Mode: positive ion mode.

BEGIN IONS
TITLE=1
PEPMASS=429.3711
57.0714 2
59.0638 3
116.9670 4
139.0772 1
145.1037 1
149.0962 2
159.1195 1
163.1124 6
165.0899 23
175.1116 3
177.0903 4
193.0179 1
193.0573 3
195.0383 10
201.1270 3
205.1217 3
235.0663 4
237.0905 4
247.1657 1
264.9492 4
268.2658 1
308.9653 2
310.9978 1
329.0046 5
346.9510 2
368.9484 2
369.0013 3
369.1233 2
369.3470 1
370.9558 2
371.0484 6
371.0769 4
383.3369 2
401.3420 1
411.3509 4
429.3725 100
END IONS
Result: Ion formula probably C29H49O2+. RT = 11.2 min

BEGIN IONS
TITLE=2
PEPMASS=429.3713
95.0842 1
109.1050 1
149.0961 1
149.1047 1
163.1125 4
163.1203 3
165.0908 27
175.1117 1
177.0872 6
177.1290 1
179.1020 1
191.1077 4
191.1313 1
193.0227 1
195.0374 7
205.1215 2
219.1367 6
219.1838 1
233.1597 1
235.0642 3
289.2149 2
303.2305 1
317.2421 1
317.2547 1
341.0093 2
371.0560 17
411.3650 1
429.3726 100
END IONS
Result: Likely formula C29H48O2 ([M+H]+, ion C29H49O2+). RT = 9.9 min

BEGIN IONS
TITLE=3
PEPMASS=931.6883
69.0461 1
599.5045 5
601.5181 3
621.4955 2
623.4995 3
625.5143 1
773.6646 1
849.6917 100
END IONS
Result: Ion formula probably C54H96N2O8P+. RT = 10.1 min

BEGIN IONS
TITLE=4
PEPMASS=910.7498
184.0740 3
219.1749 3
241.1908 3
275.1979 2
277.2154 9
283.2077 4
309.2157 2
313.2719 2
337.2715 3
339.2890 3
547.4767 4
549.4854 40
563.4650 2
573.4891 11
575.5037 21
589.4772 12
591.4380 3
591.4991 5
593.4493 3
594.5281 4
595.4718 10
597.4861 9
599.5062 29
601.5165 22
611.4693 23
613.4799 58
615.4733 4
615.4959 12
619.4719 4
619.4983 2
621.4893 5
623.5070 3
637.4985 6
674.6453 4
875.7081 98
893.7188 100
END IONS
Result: Composition C57H100NO7+; not identified further. Likely class: Glycerolipids. RT = 9.1 min.
Annotated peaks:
277.2154 C18H29O2+
283.2077 C20H27O+
549.4854 C35H65O4+
573.4891 C37H65O4+
575.5037 C37H67O4+
591.4991 C37H67O5+
595.4718 C39H63O4+
597.4861 C39H65O4+
599.5062 C39H67O4+
601.5165 C39H69O4+
611.4693 C39H63O5+
613.4799 C39H65O5+
615.4959 C39H67O5+
621.4893 C41H65O4+

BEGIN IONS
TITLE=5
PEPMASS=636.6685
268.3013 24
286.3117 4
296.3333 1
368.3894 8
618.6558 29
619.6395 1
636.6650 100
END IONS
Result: Tentatively N-[(2S,3R)-3-hydroxyoctadecan-2-yl]tetracosanamide, CCCCCCCCCCCCCCCCCCCCCCCC(=O)NC(C)C(O)CCCCCCCCCCCCCCC or a related isomer (C42H85NO2, [M+H]+). RT = 9.4 min.
Annotated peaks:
268.3013 C18H38N+
286.3117 C18H40NO+
368.3894 C24H50NO+
618.6558 C42H84NO+ (H2O lost)
619.6395 C42H83O2+ (NH3 lost)
636.6650 C42H86NO2+ (precursor)
Possible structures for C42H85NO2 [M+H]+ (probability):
N-[(2S,3R)-3-hydroxyoctadecan-2-yl]tetracosanamide, CCCCCCCCCCCCCCCCCCCCCCCC(=O)NC(C)C(O)CCCCCCCCCCCCCCC, p=53%
N-(1-hydroxyoctadecan-2-yl)tetracosanamide, CCCCCCCCCCCCCCCCCCCCCCCC(=O)NC(CO)CCCCCCCCCCCCCCCC, p=5%
other, p=42%

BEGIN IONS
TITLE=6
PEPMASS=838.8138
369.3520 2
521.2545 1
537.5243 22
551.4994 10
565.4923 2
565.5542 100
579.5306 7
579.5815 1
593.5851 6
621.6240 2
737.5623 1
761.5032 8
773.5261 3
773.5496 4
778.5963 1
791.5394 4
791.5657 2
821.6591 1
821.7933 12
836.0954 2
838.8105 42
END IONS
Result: Precursor loses NH3 to 821.7933. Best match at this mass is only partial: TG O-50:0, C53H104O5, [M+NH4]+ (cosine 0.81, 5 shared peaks). RT = 11.3 min

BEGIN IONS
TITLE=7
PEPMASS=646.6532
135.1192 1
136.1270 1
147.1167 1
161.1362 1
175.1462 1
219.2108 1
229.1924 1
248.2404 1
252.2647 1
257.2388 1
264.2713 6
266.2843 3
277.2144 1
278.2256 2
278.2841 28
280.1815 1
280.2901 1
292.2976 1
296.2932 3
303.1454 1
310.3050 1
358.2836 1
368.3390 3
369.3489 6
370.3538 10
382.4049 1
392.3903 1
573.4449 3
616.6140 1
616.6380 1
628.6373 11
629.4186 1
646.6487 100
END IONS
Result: A weak lead: Cer 43:1;O2, C43H85NO3, [M+H-H2O]+. A better scan would help confirm this. RT = 9.1 min.
Annotated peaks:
147.1167 C11H15+
266.2843 C18H36N+
278.2841 C19H36N+
628.6373 C43H82NO+ (H2O lost)
646.6487 C43H84NO2+ (precursor)

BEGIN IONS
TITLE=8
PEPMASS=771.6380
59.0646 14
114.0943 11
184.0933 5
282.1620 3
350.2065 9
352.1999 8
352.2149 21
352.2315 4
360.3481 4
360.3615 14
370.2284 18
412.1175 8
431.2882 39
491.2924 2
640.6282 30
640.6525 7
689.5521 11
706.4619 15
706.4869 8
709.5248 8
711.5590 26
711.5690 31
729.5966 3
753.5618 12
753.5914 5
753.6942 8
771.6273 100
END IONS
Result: Composition C51H83N2O3+; not identified further. This ion alone may not settle the call. RT = 9.3 min

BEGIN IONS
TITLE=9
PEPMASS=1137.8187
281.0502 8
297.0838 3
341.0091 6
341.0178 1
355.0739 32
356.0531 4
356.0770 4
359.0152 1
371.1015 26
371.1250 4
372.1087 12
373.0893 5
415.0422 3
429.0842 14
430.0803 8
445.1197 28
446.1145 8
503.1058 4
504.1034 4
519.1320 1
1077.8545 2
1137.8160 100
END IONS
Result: Reads as siloxane background ion. RT = 10.7 min

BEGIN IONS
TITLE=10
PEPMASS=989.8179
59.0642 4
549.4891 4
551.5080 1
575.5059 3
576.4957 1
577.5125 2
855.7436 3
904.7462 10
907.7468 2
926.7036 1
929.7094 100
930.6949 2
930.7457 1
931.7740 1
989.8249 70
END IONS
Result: Reads as siloxane background ion. A better scan would help confirm this. RT = 10.4 min

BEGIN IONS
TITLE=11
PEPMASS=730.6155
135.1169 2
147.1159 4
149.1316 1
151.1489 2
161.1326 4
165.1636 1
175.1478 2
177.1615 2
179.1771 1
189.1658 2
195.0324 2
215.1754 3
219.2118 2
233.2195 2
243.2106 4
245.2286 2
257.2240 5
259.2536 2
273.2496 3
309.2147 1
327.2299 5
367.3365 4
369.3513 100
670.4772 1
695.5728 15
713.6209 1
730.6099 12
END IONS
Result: Likely the lipid CE 22:6;O (C49H76O3, [M+NH4]+). RT = 9.3 min.
Annotated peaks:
243.2106 C18H27+
369.3513 C27H45+
730.6099 C49H80NO3+ (precursor)

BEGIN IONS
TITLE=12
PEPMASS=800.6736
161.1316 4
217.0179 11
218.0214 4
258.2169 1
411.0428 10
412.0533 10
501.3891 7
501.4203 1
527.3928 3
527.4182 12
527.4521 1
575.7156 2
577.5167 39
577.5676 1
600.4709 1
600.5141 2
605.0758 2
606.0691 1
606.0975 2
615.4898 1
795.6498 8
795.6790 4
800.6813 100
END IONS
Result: Ion formula probably C50H90NO6+. A better scan would help confirm this. RT = 9.7 min.
Annotated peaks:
577.5167 C37H69O4+
800.6813 C50H90NO6+ (precursor)

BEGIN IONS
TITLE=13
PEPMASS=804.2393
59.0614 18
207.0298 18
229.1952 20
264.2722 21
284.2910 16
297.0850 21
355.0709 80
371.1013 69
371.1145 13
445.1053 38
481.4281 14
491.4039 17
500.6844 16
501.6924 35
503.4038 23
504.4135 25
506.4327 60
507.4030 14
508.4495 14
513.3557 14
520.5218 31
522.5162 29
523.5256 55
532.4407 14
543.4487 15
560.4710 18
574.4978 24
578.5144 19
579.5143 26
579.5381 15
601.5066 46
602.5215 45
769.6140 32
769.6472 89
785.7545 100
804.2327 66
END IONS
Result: Reads as siloxane background ion. A better scan would help confirm this. RT = 9.6 min

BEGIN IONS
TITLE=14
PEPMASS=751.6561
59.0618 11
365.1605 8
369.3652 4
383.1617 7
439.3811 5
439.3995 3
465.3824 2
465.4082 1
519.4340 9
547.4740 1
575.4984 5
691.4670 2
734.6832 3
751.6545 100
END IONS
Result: Composition C45H87N2O6+; not identified further. This ion alone may not settle the call. RT = 9.3 min

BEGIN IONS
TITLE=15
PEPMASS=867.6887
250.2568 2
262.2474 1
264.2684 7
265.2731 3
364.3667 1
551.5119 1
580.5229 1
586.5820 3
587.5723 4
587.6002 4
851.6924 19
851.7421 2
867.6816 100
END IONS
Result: Ion formula probably C53H96KO6+. This ion alone may not settle the call. RT = 10.3 min

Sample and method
Sample: run type: pooled QC; method: positive ion mode
Study: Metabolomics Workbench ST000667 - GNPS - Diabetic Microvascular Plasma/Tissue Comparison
Keywords: Metabolomics Workbench, ST000667, MS analysis
